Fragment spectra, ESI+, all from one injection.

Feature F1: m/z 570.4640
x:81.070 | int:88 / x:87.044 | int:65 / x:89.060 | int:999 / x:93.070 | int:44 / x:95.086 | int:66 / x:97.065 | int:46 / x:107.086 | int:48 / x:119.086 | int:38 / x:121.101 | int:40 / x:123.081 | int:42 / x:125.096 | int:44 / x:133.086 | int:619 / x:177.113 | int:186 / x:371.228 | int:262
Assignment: By mass alone: 95.086 C7H11+, 89.060 C4H9O2+, 87.044 C4H7O2+, 81.070 C6H9+. Commonly read as 89.060 (polyethylene glycol unit), though other structures fit. Eluted at 6.8 min.

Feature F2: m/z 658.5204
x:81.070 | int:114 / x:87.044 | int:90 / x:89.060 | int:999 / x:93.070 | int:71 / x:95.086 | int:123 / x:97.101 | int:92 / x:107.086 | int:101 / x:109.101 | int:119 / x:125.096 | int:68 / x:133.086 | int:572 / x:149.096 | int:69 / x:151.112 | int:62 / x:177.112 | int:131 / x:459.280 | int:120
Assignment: By mass alone: 151.112 C10H15O+, 149.096 C10H13O+, 109.101 C8H13+, 107.086 C8H11+, 97.101 C7H13+, 95.086 C7H11+, 93.070 C7H9+, 89.060 C4H9O2+, 87.044 C4H7O2+, 81.070 C6H9+. Commonly read as 89.060 (polyethylene glycol unit), though other structures fit. Eluted at 6.8 min.

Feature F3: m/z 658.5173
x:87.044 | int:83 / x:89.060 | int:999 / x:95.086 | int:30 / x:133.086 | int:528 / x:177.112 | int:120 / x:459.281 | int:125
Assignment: By mass alone: 89.060 C4H9O2+, 87.044 C4H7O2+. Commonly read as 89.060 (polyethylene glycol unit), though other structures fit. Eluted at 6.8 min.

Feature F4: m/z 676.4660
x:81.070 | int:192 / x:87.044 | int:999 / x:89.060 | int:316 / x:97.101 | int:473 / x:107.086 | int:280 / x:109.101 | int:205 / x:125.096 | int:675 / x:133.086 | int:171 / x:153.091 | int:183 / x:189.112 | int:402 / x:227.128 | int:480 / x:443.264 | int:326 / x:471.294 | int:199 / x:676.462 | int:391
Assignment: C35H66NO11+; most likely C35H62O11 as [M+NH4]+. No structure assigned. This scan alone may not settle the call. Estimated probability 0.73. Eluted at 6.8 min.
Chance of each structure for C35H62O11 [M+NH4]+: 44% CCCCCCCCCc1ccc(OCCOCCOCCOCCOCCOCCOCCOCCOCCOC(C)=O)cc1; 56% something else
Peak assignments: 81.070: C6H9+; 87.044: C4H7O2+; 89.060: C4H9O2+; 97.101: C7H13+; 107.086: C8H11+; 109.101: C8H13+; 153.091: C9H13O2+; 189.112: C9H17O4+; 227.128: C12H19O4+; 443.264: C23H39O8+; 676.462: C35H66NO11+ (precursor)

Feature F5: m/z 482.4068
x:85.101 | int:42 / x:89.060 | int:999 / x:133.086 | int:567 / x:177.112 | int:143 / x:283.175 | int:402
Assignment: C25H56NO7+; most likely C25H52O7 as [M+NH4]+. No structure assigned. Likely class: Organooxygen compounds. Estimated probability 0.89. Eluted at 6.8 min.
Chance of each structure for C25H52O7 [M+NH4]+: 27% CCCCCCCCCCCCCOCCOCCOCCOCCOCCOCCO; 8% CCCCCCCCCCCC(C)OCCOCCOCCOCCOCCOCCO (in silico); 65% something else
Peak assignments: 85.101: C6H13+; 283.175: C12H27O7+ (loss of C13H29N)

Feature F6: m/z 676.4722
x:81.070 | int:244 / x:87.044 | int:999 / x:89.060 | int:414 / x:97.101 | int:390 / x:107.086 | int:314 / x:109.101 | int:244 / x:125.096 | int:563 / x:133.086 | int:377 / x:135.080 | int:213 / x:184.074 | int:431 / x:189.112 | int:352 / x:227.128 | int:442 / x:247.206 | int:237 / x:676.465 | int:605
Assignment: By mass alone: 109.101 C8H13+, 107.086 C8H11+, 97.101 C7H13+, 89.060 C4H9O2+, 87.044 C4H7O2+, 81.070 C6H9+. Commonly read as 89.060 (polyethylene glycol unit), though other structures fit. Eluted at 6.8 min.

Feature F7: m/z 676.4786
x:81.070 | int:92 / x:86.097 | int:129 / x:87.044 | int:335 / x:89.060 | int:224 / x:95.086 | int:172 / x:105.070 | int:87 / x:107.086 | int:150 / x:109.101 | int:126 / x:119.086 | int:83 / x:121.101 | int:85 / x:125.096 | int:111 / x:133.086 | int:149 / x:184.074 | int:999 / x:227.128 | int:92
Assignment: Ranked ion formulas (unconfirmed): C39H66NO8+ (score 0.73, explains 100%). If C39H66NO8+: fragments: 227.128 C12H19O4+, 119.086 C9H11+, 109.101 C8H13+, 107.086 C8H11+, 105.070 C8H9+, 95.086 C7H11+, 87.044 C4H7O2+, 86.097 C5H12N+, 81.070 C6H9+. Eluted at 6.8 min.

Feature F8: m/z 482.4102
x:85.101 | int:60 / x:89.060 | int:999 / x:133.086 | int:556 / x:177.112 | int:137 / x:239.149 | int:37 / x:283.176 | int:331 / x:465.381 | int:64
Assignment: By mass alone: 89.060 C4H9O2+, 85.101 C6H13+. Commonly read as 89.060 (polyethylene glycol unit), though other structures fit. Eluted at 6.8 min.

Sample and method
Study organism: Homo sapiens
Instrument: Q Exactive
Sample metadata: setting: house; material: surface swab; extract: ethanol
Data set: Homechem LCMS data
MassIVE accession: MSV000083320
